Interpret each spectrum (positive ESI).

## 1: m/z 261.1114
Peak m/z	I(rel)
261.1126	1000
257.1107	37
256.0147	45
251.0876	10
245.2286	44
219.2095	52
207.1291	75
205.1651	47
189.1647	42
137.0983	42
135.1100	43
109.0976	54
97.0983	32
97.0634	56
Ion formula probably C13H18NaO4+. Another ion of the same compound would help confirm this. Retention time: 6.3 min.

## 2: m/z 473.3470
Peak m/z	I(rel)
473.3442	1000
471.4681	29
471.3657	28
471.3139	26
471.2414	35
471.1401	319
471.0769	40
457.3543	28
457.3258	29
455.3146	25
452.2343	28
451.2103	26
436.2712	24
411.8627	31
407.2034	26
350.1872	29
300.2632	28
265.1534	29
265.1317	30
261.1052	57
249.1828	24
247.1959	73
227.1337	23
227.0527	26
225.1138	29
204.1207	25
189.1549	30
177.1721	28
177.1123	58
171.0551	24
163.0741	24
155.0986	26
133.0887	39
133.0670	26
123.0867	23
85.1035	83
Ion formula probably C24H50NaO7+. Another ion of the same compound would help confirm this. Retention time: 6.3 min.

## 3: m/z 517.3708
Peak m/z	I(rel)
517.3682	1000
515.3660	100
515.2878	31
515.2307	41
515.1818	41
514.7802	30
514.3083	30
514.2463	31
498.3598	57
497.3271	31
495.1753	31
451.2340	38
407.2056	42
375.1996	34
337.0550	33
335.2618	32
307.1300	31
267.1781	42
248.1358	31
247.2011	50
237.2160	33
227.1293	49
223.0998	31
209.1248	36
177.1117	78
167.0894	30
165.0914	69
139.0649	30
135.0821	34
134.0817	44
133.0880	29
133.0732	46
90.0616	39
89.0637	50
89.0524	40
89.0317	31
Ion formula probably C26H54NaO8+. Another ion of the same compound would help confirm this. Retention time: 6.3 min.

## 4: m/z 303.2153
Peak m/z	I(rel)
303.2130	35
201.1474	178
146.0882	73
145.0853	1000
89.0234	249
[M+H]+ of C16H30O5, probably dibutyl 2-butoxybutanedioate, CCCCOC(=O)CC(OCCCC)C(=O)OCCCC. Confidence 0.72. Retention time: 6.7 min.
Annotated peaks: 89.0234 = C3H5O3+ | 145.0853 = C7H13O3+ | 201.1474 = C11H21O3+ | 303.2130 = C16H31O5+ precursor
Possible structures for C16H30O5 [M+H]+ (probability): dibutyl 2-butoxybutanedioate, CCCCOC(=O)CC(OCCCC)C(=O)OCCCC 72% | bis(2-methylpropyl) 2-(2-methylpropoxy)butanedioate, CC(C)COC(=O)CC(OCC(C)C)C(=O)OCC(C)C 3% | none of these 25%

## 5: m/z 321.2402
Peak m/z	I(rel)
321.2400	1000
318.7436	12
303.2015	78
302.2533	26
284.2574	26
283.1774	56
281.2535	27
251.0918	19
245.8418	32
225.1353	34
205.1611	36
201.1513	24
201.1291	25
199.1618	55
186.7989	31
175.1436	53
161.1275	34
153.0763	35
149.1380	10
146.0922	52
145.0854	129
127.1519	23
The ion is C18H34NaO3+. Another ion of the same compound would help confirm this. Retention time: 6.7 min.

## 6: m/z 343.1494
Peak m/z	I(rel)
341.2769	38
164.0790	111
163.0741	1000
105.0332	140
Likely Di(propylene glycol) dibenzoate, CC(COCC(C)OC(=O)c1ccccc1)OC(=O)c1ccccc1 or a close isomer (C20H22O5, [M+H]+). A better scan would help confirm this. Confidence 0.79. Retention time: 6.8 min.
Annotated peaks: 105.0332 = C7H5O+ | 163.0741 = C10H11O2+
Possible structures for C20H22O5 [M+H]+ (probability): Di(propylene glycol) dibenzoate, CC(COCC(C)OC(=O)c1ccccc1)OC(=O)c1ccccc1 39% | 2-(2-benzoyloxypropoxy)propyl benzoate, CC(COC(=O)c1ccccc1)OCC(C)OC(=O)c1ccccc1 9% | 3-(3-benzoyloxypropoxy)propyl benzoate, O=C(OCCCOCCCOC(=O)c1ccccc1)c1ccccc1 8% | 2-(1-benzoyloxypropan-2-yloxy)propyl benzoate, CC(COC(=O)c1ccccc1)OC(C)COC(=O)c1ccccc1 7% | none of these 37%

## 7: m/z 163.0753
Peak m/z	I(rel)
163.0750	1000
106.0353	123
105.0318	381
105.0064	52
Ion C10H11O2+, likely [M+H]+ of C10H10O2; structure open. Confidence 0.84. Retention time: 6.8 min.
Annotated peaks: 105.0318 = C7H5O+ (loss of C3H6O) | 163.0750 = C10H11O2+ precursor
Possible structures for C10H10O2 [M+H]+ (probability): Allyl benzoate, C=CCOC(=O)c1ccccc1 35% | Benzoylacetone, CC(=O)CC(=O)c1ccccc1 10% | 1-(7-methoxycyclohepta-1,3,4,6-tetraen-1-yl)ethanone, COC1=CC=C=CC=C1C(C)=O 7% | none of these 48%

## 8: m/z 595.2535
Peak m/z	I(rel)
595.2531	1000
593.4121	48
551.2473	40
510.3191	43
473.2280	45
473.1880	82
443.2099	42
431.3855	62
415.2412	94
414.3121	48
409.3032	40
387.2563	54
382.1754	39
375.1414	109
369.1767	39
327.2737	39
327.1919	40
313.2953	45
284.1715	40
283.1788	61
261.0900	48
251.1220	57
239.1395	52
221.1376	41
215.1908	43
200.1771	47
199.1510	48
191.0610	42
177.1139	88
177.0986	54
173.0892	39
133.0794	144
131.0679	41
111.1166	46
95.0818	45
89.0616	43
Fragments with one fitting formula: 111.1166 C8H15+, 89.0616 C4H9O2+. Possible markers: 89.0616 (polyethylene glycol unit). No confident formula. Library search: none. Retention time: 6.9 min.

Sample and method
Source given for the study: environmental samples
MS platform: maXis
Run details: method: reverse phase C18, positive ESI, maXis II; material: soil swab near human cadaver; setting: temperate forest facility; treatment: cadaver decomposition
Project: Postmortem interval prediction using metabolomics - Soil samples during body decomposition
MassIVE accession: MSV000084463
